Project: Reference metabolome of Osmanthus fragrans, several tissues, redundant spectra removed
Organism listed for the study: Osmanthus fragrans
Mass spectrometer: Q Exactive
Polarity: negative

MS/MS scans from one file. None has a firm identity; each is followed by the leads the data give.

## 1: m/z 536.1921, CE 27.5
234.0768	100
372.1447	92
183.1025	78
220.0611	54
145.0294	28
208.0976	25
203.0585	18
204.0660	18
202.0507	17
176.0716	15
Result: Formula: undetermined. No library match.

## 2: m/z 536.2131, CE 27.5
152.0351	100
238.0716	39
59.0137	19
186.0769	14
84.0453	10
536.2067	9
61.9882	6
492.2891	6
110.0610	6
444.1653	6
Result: Fragments with one fitting formula: 110.0610 C6H8NO-, 84.0453 C4H6NO-, 59.0137 C2H3O2-. Formula: undetermined. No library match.

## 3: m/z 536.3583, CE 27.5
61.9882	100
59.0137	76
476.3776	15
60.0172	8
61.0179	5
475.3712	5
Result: Fragments with one fitting formula: 59.0137 C2H3O2-. Ranked ion formulas (unconfirmed): C30H50NO7- (score 0.17, explains 49%). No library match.
